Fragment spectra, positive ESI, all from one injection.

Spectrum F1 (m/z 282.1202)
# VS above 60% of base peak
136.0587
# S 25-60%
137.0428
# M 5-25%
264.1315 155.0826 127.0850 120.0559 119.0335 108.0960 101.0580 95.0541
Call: Ion C11H16N5O4+, likely [M+H]+ of C11H15N5O4; structure open. tR 3.2 min.
Peaks: 155.0826 C7H11N2O2+; 136.0587 C4H10NO4+; 127.0850 C6H11N2O+; 120.0559 C6H6N3+
Ranked candidates for C11H15N5O4 [M+H]+: 3'-O-Methyladenosine, COC1C(CO)OC(n2cnc3c(N)ncnc32)C1O (11%); CC1(O)C(CO)OC(n2cnc3c(N)ncnc32)C1O (4%); CC1(CO)OC(n2cnc3c(N)ncnc32)C(O)C1O (4%); other (81%)

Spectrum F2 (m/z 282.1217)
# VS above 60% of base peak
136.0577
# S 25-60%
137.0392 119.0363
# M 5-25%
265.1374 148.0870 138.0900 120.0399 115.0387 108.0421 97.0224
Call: Ion C11H16N5O4+, likely [M+H]+ of C11H15N5O4; structure open. This scan alone may not settle the call. tR 3.3 min.
Peaks: 148.0870 C8H10N3+; 138.0900 C8H12NO+; 115.0387 C5H7O3+
Ranked candidates for C11H15N5O4 [M+H]+: 3'-O-Methyladenosine, COC1C(CO)OC(n2cnc3c(N)ncnc32)C1O (9%); CC1(O)C(CO)OC(n2cnc3c(N)ncnc32)C1O (3%); CC1(CO)OC(n2cnc3c(N)ncnc32)C(O)C1O (3%); other (85%)

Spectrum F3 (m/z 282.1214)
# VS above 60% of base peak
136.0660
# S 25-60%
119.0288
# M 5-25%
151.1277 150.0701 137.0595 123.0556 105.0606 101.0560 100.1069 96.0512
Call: Tentative composition C11H16N5O4+. Much of the strong signal is not assigned to this ion. tR 3.3 min.

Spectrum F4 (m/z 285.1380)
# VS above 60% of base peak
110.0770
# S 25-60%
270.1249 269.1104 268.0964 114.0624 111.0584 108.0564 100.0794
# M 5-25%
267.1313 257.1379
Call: Tentative composition C15H17N4O2+. This scan alone may not settle the call. tR 4.1 min.

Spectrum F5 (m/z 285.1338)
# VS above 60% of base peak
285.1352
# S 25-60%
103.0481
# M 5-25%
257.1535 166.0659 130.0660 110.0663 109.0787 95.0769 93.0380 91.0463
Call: Tentative composition C15H17N4O2+. This scan alone may not settle the call. tR 4.1 min.

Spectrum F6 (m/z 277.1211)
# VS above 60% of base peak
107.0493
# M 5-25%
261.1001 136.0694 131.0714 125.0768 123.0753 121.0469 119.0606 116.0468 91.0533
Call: Ion C14H17N2O4+, likely [M+H]+ of C14H16N2O4; structure open. This scan alone may not settle the call. tR 4.1 min.
Peaks: 131.0714 C6H11O3+; 123.0753 C3H11N2O3+; 119.0606 C7H7N2+; 107.0493 C7H7O+; 91.0533 C7H7+
Ranked candidates for C14H16N2O4 [M+H]+: cyclo(3-Hydroxy-Pro-Tyr), O=C1NC(Cc2ccc(O)cc2)C(=O)N2CC(O)CC12 (17%); other (83%)

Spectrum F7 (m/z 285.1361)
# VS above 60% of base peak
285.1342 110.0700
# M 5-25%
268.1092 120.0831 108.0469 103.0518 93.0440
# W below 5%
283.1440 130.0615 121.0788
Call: Tentative composition C15H17N4O2+. Likely class: Carboxylic acids and derivatives. tR 4.2 min.
Peaks: 285.1342 C15H17N4O2+ precursor; 268.1092 C15H14N3O2+ (loss of NH3); 130.0615 C4H8N3O2+; 110.0700 C5H8N3+; 103.0518 C8H7+; 93.0440 C5H5N2+
Ranked candidates: Phe-his, NC(Cc1ccccc1)C(=O)NC(Cc1cnc[nH]1)C(=O)O as [M+H-H2O]+ (30%); CYCLO(-HIS-PHE), O=C1NC(Cc2cnc[nH]2)C(=O)NC1Cc1ccccc1 as [M+H]+ (30%); other (40%)

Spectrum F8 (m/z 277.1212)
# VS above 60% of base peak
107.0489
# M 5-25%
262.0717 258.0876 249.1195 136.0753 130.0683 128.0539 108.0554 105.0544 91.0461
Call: Tentative composition C14H17N2O4+. This scan alone may not settle the call. tR 4.2 min.
Peaks: 249.1195 C13H17N2O3+ (loss of CO); 136.0753 C8H10NO+; 107.0489 C7H7O+; 105.0544 C4H9O3+
Ranked candidates for C14H16N2O4 [M+H]+: cyclo(3-Hydroxy-Pro-Tyr), O=C1NC(Cc2ccc(O)cc2)C(=O)N2CC(O)CC12 (15%); other (85%)

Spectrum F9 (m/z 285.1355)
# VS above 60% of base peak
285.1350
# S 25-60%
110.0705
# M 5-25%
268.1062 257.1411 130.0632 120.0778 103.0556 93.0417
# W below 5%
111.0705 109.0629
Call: Tentative composition C15H17N4O2+. Likely class: Carboxylic acids and derivatives. tR 4.3 min.
Peaks: 285.1350 C15H17N4O2+ precursor; 268.1062 C15H14N3O2+ (loss of NH3); 257.1411 C14H17N4O+ (loss of CO); 130.0632 C9H8N+; 120.0778 C3H10N3O2+; 110.0705 C5H8N3+; 103.0556 C8H7+
Ranked candidates: Phe-his, NC(Cc1ccccc1)C(=O)NC(Cc1cnc[nH]1)C(=O)O as [M+H-H2O]+ (30%); CYCLO(-HIS-PHE), O=C1NC(Cc2cnc[nH]2)C(=O)NC1Cc1ccccc1 as [M+H]+ (30%); other (40%)

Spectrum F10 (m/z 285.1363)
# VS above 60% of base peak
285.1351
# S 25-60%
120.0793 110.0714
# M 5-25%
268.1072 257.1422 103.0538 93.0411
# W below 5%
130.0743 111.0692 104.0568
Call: Tentative composition C15H17N4O2+. Likely class: Carboxylic acids and derivatives. tR 4.4 min.
Peaks: 285.1351 C15H17N4O2+ precursor; 268.1072 C15H14N3O2+ (loss of NH3); 120.0793 C8H10N+; 110.0714 C5H8N3+; 103.0538 C8H7+
Ranked candidates: Phe-his, NC(Cc1ccccc1)C(=O)NC(Cc1cnc[nH]1)C(=O)O as [M+H-H2O]+ (30%); CYCLO(-HIS-PHE), O=C1NC(Cc2cnc[nH]2)C(=O)NC1Cc1ccccc1 as [M+H]+ (30%); other (40%)

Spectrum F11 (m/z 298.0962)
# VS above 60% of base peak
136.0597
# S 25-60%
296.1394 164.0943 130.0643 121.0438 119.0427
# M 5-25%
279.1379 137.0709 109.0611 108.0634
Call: Ion C11H16N5O3S+, likely [M+H]+ of C11H15N5O3S; structure open. This scan alone may not settle the call. tR 4.7 min.
Peaks: 137.0709 C7H9N2O+; 136.0597 C5H6N5+; 130.0643 C9H8N+; 121.0438 C3H9N2OS+; 109.0611 C2H9N2O3+

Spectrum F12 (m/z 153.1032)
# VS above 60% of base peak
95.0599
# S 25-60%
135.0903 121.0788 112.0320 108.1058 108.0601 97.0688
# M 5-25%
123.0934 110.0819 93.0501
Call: Tentative composition C8H13N2O+. This scan alone may not settle the call. tR 5.1 min.

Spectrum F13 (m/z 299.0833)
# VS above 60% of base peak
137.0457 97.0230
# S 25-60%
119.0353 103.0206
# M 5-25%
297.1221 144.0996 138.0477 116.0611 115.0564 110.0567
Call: Tentative composition C11H15N4O4S+. This scan alone may not settle the call. tR 5.1 min.
Peaks: 137.0457 C5H5N4O+; 119.0353 C5H3N4+; 115.0564 C6H11S+; 103.0206 C4H7OS+

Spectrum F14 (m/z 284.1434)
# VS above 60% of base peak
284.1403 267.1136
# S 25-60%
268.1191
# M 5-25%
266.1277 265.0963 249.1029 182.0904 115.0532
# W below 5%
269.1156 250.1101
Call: Likely metal adduct ion. tR 6.5 min.

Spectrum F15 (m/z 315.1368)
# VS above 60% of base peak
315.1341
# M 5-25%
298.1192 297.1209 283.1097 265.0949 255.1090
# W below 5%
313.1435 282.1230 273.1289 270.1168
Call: Ion C17H19N2O4+, likely [M+H]+ of C17H18N2O4; structure open. This scan alone may not settle the call. tR 7.2 min.
Peaks: 315.1341 C17H19N2O4+ precursor; 297.1209 C17H17N2O3+ (loss of H2O); 283.1097 C16H15N2O3+ (loss of CH4O); 265.0949 C16H13N2O2+ (loss of CH6O2); 255.1090 C15H15N2O2+ (loss of C2H4O2)
Ranked candidates for C17H18N2O4 [M+H]+: DMCM, CCc1c(C(=O)OC)ncc2[nH]c3cc(OC)c(OC)cc3c12 (30%); COC(=O)c1nn(-c2ccc(OC)cc2)c2c1C(=O)CCCC2 (3%); COC(=O)c1c(C)nc(C)c(C(=O)OC)c1-c1ccc(N)cc1 (3%); CCOC(=O)c1ncc2[nH]c3cccc(CO)c3c2c1COC (3%); other (61%)

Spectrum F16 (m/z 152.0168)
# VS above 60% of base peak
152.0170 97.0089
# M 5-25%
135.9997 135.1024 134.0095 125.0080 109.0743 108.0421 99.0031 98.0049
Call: Tentative composition C7H6NOS+. tR 7.9 min.

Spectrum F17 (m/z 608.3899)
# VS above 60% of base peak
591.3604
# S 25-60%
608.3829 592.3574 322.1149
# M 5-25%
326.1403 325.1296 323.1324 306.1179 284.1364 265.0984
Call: Tentative composition C26H58NO14+. This scan alone may not settle the call. tR 8.6 min.
Peaks: 608.3829 C26H58NO14+ precursor; 592.3574 C25H54NO14+ (loss of CH4); 591.3604 C26H55O14+ (loss of NH3); 323.1324 C13H23O9+; 322.1149 C12H20NO9+; 306.1179 C12H20NO8+

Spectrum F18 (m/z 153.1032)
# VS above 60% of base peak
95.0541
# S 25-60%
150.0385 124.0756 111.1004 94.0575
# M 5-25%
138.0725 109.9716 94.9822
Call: Tentative composition C8H13N2O+. This scan alone may not settle the call. Much of the strong signal is not assigned to this ion. tR 8.7 min.

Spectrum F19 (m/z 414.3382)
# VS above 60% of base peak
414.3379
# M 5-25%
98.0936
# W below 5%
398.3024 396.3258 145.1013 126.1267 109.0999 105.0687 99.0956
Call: Ion C27H44NO2+, likely [M+H]+ of C27H43NO2; structure open. tR 9.0 min.

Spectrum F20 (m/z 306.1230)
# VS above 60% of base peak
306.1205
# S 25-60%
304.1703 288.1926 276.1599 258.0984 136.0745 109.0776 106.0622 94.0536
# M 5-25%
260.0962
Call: The ion is C16H17N3NaO2+. Another ion of the same compound would help confirm this. tR 9.3 min.

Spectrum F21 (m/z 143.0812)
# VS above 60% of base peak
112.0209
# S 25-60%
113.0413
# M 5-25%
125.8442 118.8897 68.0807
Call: Tentative composition C6H11N2O2+. Much of the strong signal is not assigned to this ion. tR 9.4 min.

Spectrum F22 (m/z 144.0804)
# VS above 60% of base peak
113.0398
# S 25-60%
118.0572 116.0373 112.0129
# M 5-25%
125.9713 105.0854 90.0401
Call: Tentative composition C10H10N+. May be an in-source fragment. Much of the strong signal is not assigned to this ion. tR 10.5 min.

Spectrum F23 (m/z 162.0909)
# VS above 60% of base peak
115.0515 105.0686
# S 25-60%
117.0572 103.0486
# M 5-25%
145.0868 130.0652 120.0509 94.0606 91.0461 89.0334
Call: Ion C10H12NO+, likely [M+H]+ of C10H11NO; structure open. Much of the strong signal is not assigned to this ion. tR 10.7 min.

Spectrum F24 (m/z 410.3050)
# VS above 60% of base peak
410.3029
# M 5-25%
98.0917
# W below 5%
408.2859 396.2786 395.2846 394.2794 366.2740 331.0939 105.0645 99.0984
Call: The ion is C27H40NO2+. This scan alone may not settle the call. tR 11.7 min.

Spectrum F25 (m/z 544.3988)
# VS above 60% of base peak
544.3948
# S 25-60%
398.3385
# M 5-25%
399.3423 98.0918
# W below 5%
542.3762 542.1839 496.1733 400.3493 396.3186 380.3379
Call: Tentative composition C33H54NO5+. Likely class: Steroids and steroid derivatives. tR 12.0 min.
Peaks: 544.3948 C33H54NO5+ precursor; 398.3385 C27H44NO+
Ranked candidates for C33H53NO5 [M+H]+: CC1CCC2C(C)C3CCC4C(CC5C4CC(O)C4CC(OC(=O)CCCCC(=O)O)CCC45C)C3CN2C1 (in silico) (11%); CC1CCC2C(C)C3C(CC4C5CC=C6CC(OC7OC(C)C(O)C(O)C7O)CCC6(C)C5CCC43C)N2C1 (in silico) (3%); other (86%)

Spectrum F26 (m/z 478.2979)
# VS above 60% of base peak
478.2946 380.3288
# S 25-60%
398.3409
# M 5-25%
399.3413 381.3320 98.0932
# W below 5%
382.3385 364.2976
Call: Tentative composition C27H44NO4S+. Likely class: Steroids and steroid derivatives. tR 12.7 min.
Peaks: 478.2946 C27H44NO4S+ precursor; 398.3409 C27H44NO+ (loss of SO3); 380.3288 C27H42N+ (loss of H2O4S)

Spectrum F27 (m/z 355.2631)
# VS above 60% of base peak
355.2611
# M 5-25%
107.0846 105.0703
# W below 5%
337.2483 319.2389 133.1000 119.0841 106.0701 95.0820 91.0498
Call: Tentative composition C24H35O2+. tR 13.6 min.
Peaks: 355.2611 C24H35O2+ precursor; 337.2483 C24H33O+ (loss of H2O); 319.2389 C24H31+ (loss of 2 H2O); 133.1000 C10H13+; 119.0841 C9H11+; 107.0846 C8H11+; 105.0703 C8H9+

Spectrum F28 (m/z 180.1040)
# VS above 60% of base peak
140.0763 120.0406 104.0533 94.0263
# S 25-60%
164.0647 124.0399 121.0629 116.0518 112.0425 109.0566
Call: Tentative composition C10H14NO2+. This scan alone may not settle the call. Much of the strong signal is not assigned to this ion. tR 13.7 min.

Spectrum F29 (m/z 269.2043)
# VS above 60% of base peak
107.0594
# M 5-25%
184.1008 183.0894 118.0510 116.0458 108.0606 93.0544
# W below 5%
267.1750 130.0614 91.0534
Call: Tentatively 6PPD, CC(C)CC(C)Nc1ccc(Nc2ccccc2)cc1 (C18H24N2, [M+H]+). tR 13.9 min.
Peaks: 183.0894 C12H11N2+ (loss of C6H14); 107.0594 C6H7N2+; 91.0534 C7H7+
Ranked candidates for C18H24N2 [M+H]+: 6PPD, CC(C)CC(C)Nc1ccc(Nc2ccccc2)cc1 (58%); other (42%)

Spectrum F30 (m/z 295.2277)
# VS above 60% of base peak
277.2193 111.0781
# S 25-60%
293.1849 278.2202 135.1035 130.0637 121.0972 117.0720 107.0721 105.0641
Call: The ion is C18H31O3+. This scan alone may not settle the call. Much of the strong signal is not assigned to this ion. tR 14.1 min.

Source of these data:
Organism: Bacteria (unidentified marine isolate)
Acquired on: micrOTOF-Q II
Extract: ethyl acetate
Material: bacterial culture extract
Medium: A1 liquid medium
Method: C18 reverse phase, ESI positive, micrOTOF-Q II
Setting: cnidarian-associated
Insecticidal activity class: C
Data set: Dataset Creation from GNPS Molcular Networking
Tags: Marine, Bacteria
